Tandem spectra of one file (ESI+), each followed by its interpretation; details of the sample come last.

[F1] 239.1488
vs (above 70% of base peak): 89.0598 [C4H9O2+ (piece *CCOCCO)] | s (30-70%): 73.0287 [C3H5O2+] 133.0859 | m (10-30%): 195.1227 [C8H19O5+ loss of C2H4O] | w (below 10%): 87.0442 [C4H7O2+] 151.0967 [C6H15O4+ (piece *OCCOCCOCCO)] 177.1121 [C8H17O4+ (piece *CCOCCOCCOCCO)] 223.1177 [C9H19O6+ loss of CH4] 239.1502 [C10H23O6+ (precursor)]
Annotation: Likely pentaethylene glycol, OCCOCCOCCOCCOCCO (C10H22O6, [M+H]+). Class: Organooxygen compounds. Confidence 0.88. tR 6.9 min.
Candidates for C10H22O6 [M+H]+, with the chance of each: pentaethylene glycol, OCCOCCOCCOCCOCCO 88% | something else 12%

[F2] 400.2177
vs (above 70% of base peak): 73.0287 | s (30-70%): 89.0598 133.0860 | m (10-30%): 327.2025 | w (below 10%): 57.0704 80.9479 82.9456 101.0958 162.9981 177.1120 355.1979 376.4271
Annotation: Ranked ion formulas (unconfirmed): C16H34NO10+, score 0.63. The first would be C16H30O10 as [M+NH4]+. If C16H34NO10+: fragments: 355.1979 C15H31O9+, 327.2025 C14H31O8+, 177.1120 C8H17O4+, 101.0958 C6H13O+, 89.0598 C4H9O2+, 73.0287 C3H5O2+, 57.0704 C4H9+. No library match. tR 6.9 min.

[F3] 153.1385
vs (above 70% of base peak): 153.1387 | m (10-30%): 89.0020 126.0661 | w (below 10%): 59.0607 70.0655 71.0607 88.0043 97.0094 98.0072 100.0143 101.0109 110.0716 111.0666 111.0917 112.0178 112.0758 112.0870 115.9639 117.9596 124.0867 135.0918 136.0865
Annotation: Tentative composition C9H17N2+. This scan alone may not settle the call. tR 7.0 min.

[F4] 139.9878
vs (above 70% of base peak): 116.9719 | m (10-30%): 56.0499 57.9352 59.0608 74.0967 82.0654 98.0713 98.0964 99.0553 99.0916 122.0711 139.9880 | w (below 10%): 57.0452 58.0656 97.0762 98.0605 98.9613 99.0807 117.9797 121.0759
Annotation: Probably not a sample metabolite as such: nickel adduct ion, NiC4H6N2+. Confidence 0.60. tR 7.0 min.

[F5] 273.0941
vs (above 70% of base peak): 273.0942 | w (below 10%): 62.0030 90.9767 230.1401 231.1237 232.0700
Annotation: The ion is C10H18NaO7+. This ion alone may not settle the call. tR 7.0 min.

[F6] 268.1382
vs (above 70% of base peak): 73.0286 [C3H5O2+] | s (30-70%): 89.0598 [C4H9O2+] 90.9766 | m (10-30%): 133.0858 158.9641 195.1227 [C8H19O5+ loss of C2H3NO2] | w (below 10%): 87.0442 [C4H7O2+] 98.9843 132.9872 184.0247 223.1178 [C9H19O6+ loss of CH3NO]
Annotation: Likely formula C10H18O7 ([M+NH4]+, ion C10H22NO7+). This scan alone may not settle the call. Confidence 0.89. tR 7.0 min.
Candidates for C10H18O7 [M+NH4]+, with the chance of each: 2-[2-[2-(2-formyloxyethoxy)ethoxy]ethoxy]ethyl formate, O=COCCOCCOCCOCCOC=O 40% | O=CC(=O)OCCOCCOCCOCCO (in silico) 5% | something else 55%

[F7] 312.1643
vs (above 70% of base peak): 73.0286 [C3H5O2+] | s (30-70%): 89.0597 [C4H9O2+] 133.0859 239.1488 [C10H23O6+ loss of C2H3NO2] | m (10-30%): 87.0443 [C4H7O2+] | w (below 10%): 90.9765 151.0964 [C6H15O4+] 267.1431 [C11H23O7+ loss of CH3NO]
Annotation: Likely formula C12H22O8 ([M+NH4]+, ion C12H26NO8+). Confidence 0.75. tR 7.0 min.
Candidates for C12H22O8 [M+NH4]+, with the chance of each: O=COCCOCCOCCOCCOCCOC=O (in silico) 18% | something else 82%

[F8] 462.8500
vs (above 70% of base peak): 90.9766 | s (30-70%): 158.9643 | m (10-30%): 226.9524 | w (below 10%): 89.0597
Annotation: Probably not a sample metabolite as such: salt cluster ion, C4H8O10Cl2Na6K+. Confidence 0.87. tR 7.0 min.

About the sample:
Mass spectrometer: Q Exactive
Preparation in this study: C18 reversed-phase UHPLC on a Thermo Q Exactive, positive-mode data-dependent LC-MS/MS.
Sample metadata: method: C18 reversed-phase UHPLC, Q Exactive, positive mode; material: standard mix; run type: standard
Data set: EMP 500 Metabolomics
Accession: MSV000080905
